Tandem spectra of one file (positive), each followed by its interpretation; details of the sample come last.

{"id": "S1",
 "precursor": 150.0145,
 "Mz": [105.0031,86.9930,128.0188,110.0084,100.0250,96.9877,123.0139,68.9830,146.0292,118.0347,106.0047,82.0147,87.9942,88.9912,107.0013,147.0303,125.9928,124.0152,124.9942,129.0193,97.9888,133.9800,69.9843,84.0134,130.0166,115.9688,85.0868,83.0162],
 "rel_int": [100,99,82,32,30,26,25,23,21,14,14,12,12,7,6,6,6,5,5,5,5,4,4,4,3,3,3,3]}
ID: Probably not a sample metabolite as such: magnesium adduct ion, MgC4H7O3Na+. It comes off at 0.2 min.

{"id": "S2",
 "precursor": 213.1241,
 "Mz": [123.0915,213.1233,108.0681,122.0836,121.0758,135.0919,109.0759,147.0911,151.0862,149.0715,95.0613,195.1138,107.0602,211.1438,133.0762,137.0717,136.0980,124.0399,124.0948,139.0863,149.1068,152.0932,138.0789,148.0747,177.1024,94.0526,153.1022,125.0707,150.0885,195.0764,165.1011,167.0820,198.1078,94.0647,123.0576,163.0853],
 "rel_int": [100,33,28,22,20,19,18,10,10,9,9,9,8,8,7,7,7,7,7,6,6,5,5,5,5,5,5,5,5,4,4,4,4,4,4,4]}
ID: C10H17N2O3+; most likely C10H16N2O3 as [M+H]+. No structure assigned. It comes off at 0.3 min.
Assigned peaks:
213.1233 C10H17N2O3+ (precursor)
177.1024 C10H13N2O+
165.1011 C9H13N2O+
153.1022 C8H13N2O+
151.0862 C8H11N2O+
149.1068 C9H13N2+
149.0715 C8H9N2O+
148.0747 C9H10NO+
147.0911 C9H11N2+
139.0863 C7H11N2O+
137.0717 C7H9N2O+
135.0919 C8H11N2+
133.0762 C8H9N2+
125.0707 C6H9N2O+
124.0399 C6H6NO2+
123.0915 C7H11N2+
122.0836 C7H10N2+•
121.0758 C7H9N2+
109.0759 C6H9N2+
108.0681 C6H8N2+•
107.0602 C6H7N2+

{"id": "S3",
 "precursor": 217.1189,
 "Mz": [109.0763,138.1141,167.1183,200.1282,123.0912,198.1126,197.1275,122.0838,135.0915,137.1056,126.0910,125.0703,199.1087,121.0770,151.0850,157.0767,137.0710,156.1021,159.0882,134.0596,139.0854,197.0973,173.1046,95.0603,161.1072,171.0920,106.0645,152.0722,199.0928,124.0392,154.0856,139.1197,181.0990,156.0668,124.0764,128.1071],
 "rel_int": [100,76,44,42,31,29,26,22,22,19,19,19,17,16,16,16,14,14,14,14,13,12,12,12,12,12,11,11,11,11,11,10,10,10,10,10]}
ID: Best ion formula, uncertain: C9H17N2O4+. It comes off at 0.3 min.
Assigned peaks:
156.1021 C8H14NO2+
154.0856 C8H12NO2+
137.0710 C7H9N2O+
135.0915 C8H11N2+
134.0596 C8H8NO+
128.1071 C7H14NO+
126.0910 C7H12NO+
125.0703 C6H9N2O+
124.0764 C7H10NO+
124.0392 C6H6NO2+
123.0912 C7H11N2+
122.0838 C7H10N2+•
109.0763 C6H9N2+
106.0645 C7H8N+
95.0603 C5H7N2+

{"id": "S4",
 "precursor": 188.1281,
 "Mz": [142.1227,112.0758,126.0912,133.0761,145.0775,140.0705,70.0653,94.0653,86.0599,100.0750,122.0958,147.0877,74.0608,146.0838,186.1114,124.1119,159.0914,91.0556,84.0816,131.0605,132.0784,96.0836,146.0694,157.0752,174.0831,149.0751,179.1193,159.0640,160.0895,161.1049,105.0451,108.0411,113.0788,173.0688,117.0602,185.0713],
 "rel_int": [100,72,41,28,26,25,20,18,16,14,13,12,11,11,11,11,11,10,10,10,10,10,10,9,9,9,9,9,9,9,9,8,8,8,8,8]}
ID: C9H18NO3+; most likely C9H17NO3 as [M+H]+. No structure assigned. It comes off at 0.4 min.
Assigned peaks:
142.1227 C8H16NO+
140.0705 C7H10NO2+
126.0912 C7H12NO+
124.1119 C8H14N+
122.0958 C8H12N+
112.0758 C6H10NO+
100.0750 C5H10NO+
94.0653 C6H8N+
86.0599 C4H8NO+
84.0816 C5H10N+
74.0608 C3H8NO+
70.0653 C4H8N+

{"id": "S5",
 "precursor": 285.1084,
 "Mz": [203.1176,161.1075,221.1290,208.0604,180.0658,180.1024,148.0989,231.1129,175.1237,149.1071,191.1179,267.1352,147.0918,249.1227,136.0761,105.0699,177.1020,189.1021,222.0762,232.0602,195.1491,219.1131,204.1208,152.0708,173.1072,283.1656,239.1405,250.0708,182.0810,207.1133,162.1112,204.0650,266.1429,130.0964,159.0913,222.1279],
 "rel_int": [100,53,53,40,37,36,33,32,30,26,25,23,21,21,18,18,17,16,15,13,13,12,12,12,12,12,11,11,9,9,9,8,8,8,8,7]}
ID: Losses from the precursor: H2O + NH3 to 250.0708. Fragments with one fitting formula: 152.0708 C8H10NO2+, 149.1071 C9H13N2+, 147.0918 C9H11N2+, 136.0761 C8H10NO+, 105.0699 C8H9+. Possible markers: 136.0761 (tyrosine immonium). Ranked ion formulas (unconfirmed): C12H17N2O6+ (81% of fragment height). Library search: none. It comes off at 0.7 min.

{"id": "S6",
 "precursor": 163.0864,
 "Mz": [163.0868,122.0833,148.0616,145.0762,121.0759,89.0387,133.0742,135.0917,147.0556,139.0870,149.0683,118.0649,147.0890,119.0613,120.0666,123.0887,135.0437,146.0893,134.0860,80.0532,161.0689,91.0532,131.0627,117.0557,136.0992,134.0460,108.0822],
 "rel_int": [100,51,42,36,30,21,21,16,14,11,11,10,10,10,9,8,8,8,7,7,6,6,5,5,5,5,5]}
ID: Best ion formula, uncertain: C9H11N2O+. Another ion of the same compound would help confirm this. It comes off at 0.8 min.
Assigned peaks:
163.0868 C9H11N2O+ (precursor)
147.0556 C8H7N2O+
145.0762 C9H9N2+
135.0917 C8H11N2+
122.0833 C7H10N2+•
121.0759 C7H9N2+
118.0649 C8H8N+
91.0532 C7H7+
89.0387 C7H5+

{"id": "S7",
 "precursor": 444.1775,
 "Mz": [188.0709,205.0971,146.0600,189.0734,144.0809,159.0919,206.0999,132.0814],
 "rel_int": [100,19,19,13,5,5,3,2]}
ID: Ranked ion formulas (unconfirmed): C22H26N3O7+ (86% of fragment height). The first would be C22H25N3O7 as [M+H]+. If C22H26N3O7+: fragment formulas: 205.0971 C11H13N2O2+, 188.0709 C11H10NO2+, 159.0919 C10H11N2+, 146.0600 C9H8NO+, 144.0809 C10H10N+. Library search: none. It comes off at 0.9 min.

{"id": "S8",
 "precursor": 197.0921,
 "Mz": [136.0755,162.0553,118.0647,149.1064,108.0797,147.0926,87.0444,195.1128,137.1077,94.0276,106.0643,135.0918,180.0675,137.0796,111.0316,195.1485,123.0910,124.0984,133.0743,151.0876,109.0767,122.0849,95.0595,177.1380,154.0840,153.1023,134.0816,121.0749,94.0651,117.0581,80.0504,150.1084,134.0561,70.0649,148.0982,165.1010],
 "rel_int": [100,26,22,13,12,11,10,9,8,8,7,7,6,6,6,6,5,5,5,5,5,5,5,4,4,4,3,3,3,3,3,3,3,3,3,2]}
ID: C9H13N2O3+; most likely C9H12N2O3 as [M+H]+. No structure assigned. It comes off at 0.9 min.
Assigned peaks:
162.0553 C9H8NO2+
136.0755 C8H10NO+
135.0918 C8H11N2+
123.0910 C7H11N2+
118.0647 C8H8N+
109.0767 C6H9N2+
108.0797 C7H10N+
106.0643 C7H8N+
95.0595 C5H7N2+
87.0444 C4H7O2+

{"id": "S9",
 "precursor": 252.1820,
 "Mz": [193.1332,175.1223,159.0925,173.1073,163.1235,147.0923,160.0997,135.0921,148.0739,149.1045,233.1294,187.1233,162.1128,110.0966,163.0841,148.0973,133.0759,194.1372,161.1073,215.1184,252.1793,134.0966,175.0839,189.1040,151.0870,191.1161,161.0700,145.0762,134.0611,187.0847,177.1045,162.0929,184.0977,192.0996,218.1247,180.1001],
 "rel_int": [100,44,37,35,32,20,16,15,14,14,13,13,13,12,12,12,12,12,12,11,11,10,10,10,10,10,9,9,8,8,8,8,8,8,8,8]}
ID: C12H22N5O+; most likely C12H21N5O as [M+H]+. No structure assigned. It comes off at 1.2 min.
Assigned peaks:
252.1793 C12H22N5O+ (precursor)
193.1332 C11H17N2O+
175.1223 C11H15N2+
173.1073 C11H13N2+
163.1235 C10H15N2+
163.0841 C7H9N5+•
161.1073 C10H13N2+
160.0997 C10H12N2+•
151.0870 C8H11N2O+
148.0739 C7H8N4+•
147.0923 C9H11N2+
145.0762 C9H9N2+
135.0921 C8H11N2+
134.0966 C9H12N+
133.0759 C8H9N2+
110.0966 C7H12N+

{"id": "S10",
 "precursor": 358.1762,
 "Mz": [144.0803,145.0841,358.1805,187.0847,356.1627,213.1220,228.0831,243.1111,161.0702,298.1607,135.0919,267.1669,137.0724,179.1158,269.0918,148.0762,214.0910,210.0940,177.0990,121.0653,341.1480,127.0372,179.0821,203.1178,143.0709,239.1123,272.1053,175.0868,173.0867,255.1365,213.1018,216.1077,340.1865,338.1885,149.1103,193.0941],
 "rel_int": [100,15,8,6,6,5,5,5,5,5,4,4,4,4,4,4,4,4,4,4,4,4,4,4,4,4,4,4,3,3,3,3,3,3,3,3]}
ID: Best ion formula, uncertain: C19H24N3O4+. It comes off at 1.4 min.
Assigned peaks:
269.0918 C15H13N2O3+
161.0702 C9H9N2O+
148.0762 C9H10NO+
144.0803 C10H10N+
135.0919 C8H11N2+

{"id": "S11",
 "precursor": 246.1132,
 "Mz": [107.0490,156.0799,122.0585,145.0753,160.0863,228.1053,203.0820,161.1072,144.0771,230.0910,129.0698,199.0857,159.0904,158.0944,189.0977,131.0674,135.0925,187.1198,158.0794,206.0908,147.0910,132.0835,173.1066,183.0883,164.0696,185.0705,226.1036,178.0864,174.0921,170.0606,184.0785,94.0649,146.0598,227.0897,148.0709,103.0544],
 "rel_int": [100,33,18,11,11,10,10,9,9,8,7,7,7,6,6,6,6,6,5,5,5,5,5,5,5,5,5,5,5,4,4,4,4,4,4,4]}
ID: Best ion formula, uncertain: C14H16NO3+. It comes off at 1.4 min.
Assigned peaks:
178.0864 C10H12NO2+
170.0606 C11H8NO+
164.0696 C9H10NO2+
156.0799 C11H10N+
146.0598 C9H8NO+
129.0698 C10H9+
107.0490 C7H7O+
103.0544 C8H7+
94.0649 C6H8N+

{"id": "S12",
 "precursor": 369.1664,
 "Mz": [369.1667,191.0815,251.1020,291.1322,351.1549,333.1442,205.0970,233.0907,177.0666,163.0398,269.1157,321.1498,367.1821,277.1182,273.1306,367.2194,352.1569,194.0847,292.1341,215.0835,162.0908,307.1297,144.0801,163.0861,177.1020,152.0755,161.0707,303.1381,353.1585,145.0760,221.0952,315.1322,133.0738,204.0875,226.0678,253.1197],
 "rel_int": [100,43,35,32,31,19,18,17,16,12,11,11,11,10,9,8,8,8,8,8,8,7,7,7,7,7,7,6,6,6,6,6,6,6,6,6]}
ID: Losses from the precursor: H2O to 351.1549, 2 H2O to 333.1442. Fragments with one fitting formula: 145.0760 C9H9N2+, 144.0801 C10H10N+. No confident formula. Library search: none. It comes off at 1.4 min.

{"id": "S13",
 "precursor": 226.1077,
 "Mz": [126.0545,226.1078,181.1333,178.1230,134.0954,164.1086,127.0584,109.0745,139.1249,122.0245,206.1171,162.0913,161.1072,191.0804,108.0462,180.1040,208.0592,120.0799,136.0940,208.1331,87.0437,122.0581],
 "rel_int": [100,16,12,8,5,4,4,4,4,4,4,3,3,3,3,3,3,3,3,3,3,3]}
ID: C11H16NO4+; most likely C11H15NO4 as [M+H]+. No structure assigned. It comes off at 1.5 min.
Assigned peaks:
226.1078 C11H16NO4+ (precursor)
134.0954 C9H12N+
126.0545 C6H8NO2+

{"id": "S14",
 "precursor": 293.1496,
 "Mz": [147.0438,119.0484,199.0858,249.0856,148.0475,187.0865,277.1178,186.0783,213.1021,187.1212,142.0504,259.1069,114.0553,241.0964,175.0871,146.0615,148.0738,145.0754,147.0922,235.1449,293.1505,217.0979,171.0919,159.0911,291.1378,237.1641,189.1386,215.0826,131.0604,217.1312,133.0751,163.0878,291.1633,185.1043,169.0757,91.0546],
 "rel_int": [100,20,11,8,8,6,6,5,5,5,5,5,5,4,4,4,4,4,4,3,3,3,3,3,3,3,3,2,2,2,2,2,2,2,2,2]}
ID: C15H21N2O4+; most likely C15H20N2O4 as [M+H]+. No structure assigned. This scan alone may not settle the call. It comes off at 1.6 min.
Structure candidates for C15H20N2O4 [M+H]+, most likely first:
NC(CCCCNC(=O)C=Cc1ccc(O)cc1)C(=O)O (in silico) (12%)
NCCCCC(NC(=O)C=Cc1ccc(O)cc1)C(=O)O (in silico) (8%)
other (80%)
Assigned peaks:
293.1505 C15H21N2O4+ (precursor)
277.1178 C14H17N2O4+
259.1069 C14H15N2O3+
249.0856 C12H13N2O4+
241.0964 C14H13N2O2+
213.1021 C13H13N2O+
199.0858 C12H11N2O+
187.0865 C11H11N2O+
175.0871 C10H11N2O+
147.0438 C9H7O2+
142.0504 C6H8NO3+
119.0484 C8H7O+
114.0553 C5H8NO2+

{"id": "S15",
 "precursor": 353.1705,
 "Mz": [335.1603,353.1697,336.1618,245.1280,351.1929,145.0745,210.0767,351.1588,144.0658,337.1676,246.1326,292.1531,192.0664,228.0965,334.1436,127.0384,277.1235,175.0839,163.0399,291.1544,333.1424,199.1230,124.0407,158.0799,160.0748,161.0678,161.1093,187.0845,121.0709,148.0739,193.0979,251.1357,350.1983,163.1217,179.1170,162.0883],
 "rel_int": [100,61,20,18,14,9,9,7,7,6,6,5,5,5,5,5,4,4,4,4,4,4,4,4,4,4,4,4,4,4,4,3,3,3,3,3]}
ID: Losses from the precursor: H2O to 335.1603. Ranked ion formulas (unconfirmed): C17H25N2O6+ (55% of fragment height). The first would be C17H24N2O6 as [M+H]+. If C17H25N2O6+: fragments: 335.1603 C17H23N2O5+, 292.1531 C16H22NO4+, 245.1280 C14H17N2O2+, 210.0767 C10H12NO4+, 199.1230 C13H15N2+, 144.0658 C6H10NO3+, 127.0384 C6H7O3+. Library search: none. It comes off at 1.7 min.

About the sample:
Organism: Solanum tuberosum
Instrument: maXis
Study design: Metabolite profiling of potato samples, probably covering several varieties or preparations with three replicates each. The runs include blanks and standard mixes.
Preparation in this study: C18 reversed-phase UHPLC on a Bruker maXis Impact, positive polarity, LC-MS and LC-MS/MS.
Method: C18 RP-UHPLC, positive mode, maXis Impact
Project: Food potato 2018
Repository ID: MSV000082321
